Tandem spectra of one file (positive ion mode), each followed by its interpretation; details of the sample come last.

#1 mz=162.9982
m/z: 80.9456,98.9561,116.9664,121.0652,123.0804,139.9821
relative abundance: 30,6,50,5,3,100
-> Reads as inorganic or metal-containing ion. Estimated probability 0.80. Observed at 231 s.

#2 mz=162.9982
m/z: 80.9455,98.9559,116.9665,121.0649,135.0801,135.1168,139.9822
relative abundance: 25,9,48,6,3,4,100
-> Reads as inorganic or metal-containing ion. Estimated probability 0.80. Observed at 215 s.

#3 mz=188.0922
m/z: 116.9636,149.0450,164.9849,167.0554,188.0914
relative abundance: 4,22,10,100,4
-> Reads as siloxane background ion. Estimated probability 0.95. Observed at 217 s.

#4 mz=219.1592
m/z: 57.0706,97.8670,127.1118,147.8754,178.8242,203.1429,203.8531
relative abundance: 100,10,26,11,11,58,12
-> Likely the lipid MG 8:0 (C11H22O4, [M+H]+). A better scan would help confirm this. Estimated probability 0.74. Observed at 226 s.
Peak formulas, by exact mass: 127.1118 = C8H15O+ (C3H8O3 lost); 57.0706 = C4H9+

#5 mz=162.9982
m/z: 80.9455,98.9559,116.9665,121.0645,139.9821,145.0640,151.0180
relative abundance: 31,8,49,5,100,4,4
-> Reads as inorganic or metal-containing ion. Estimated probability 0.80. Observed at 204 s.

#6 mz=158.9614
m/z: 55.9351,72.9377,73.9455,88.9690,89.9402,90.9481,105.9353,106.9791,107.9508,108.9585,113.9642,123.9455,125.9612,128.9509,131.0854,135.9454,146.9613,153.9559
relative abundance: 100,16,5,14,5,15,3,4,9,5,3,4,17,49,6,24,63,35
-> Reads as inorganic or metal-containing ion. Estimated probability 0.80. Observed at 219 s.

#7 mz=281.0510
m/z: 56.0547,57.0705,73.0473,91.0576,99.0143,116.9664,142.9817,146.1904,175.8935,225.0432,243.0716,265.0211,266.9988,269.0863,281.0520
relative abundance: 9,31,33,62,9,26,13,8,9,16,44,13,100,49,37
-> Reads as siloxane background ion. A better scan would help confirm this. Estimated probability 0.93. Observed at 222 s.

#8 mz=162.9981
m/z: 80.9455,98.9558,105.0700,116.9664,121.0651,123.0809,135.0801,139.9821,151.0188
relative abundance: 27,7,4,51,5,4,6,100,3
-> Reads as inorganic or metal-containing ion. Estimated probability 0.80. Observed at 209 s.

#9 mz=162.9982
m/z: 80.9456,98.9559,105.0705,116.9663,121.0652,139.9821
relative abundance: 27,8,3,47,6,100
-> Reads as inorganic or metal-containing ion. Estimated probability 0.80. Observed at 220 s.

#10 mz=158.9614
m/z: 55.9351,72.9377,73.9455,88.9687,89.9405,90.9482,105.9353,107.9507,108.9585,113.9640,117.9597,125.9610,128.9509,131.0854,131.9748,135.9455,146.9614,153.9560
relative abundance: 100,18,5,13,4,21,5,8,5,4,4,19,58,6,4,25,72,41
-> Reads as inorganic or metal-containing ion. Estimated probability 0.80. Observed at 230 s.

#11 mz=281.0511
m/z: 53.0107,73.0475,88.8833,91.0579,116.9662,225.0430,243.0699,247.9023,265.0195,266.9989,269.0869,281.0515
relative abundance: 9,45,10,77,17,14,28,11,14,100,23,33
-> Reads as siloxane background ion. Estimated probability 0.95. Observed at 216 s.

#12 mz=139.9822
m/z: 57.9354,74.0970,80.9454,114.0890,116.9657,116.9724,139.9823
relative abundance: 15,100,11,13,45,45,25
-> Reads as inorganic or metal-containing ion. Estimated probability 0.80. Observed at 214 s.

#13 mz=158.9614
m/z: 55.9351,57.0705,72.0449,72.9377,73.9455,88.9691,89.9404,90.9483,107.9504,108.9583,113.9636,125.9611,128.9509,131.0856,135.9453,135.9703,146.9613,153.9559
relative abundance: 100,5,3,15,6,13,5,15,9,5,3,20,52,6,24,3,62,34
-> Reads as inorganic or metal-containing ion. Estimated probability 0.80. Observed at 224 s.

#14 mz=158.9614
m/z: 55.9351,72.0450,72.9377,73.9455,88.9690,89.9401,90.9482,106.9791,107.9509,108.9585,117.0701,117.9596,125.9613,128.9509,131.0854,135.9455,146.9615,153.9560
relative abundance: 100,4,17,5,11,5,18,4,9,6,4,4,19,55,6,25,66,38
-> Reads as inorganic or metal-containing ion. Estimated probability 0.80. Observed at 235 s.

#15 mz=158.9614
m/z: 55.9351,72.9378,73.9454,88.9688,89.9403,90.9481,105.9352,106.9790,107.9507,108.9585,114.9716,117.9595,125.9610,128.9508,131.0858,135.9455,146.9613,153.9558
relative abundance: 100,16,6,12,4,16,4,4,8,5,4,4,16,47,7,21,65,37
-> Reads as inorganic or metal-containing ion. Estimated probability 0.80. Observed at 209 s.

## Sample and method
Organism: Escherichia coli
MS platform: Q Exactive HF
Treatment: incubated with E. coli CutA
Material: cell extract
Genotype: wild type
Strain: BW25113
Extract: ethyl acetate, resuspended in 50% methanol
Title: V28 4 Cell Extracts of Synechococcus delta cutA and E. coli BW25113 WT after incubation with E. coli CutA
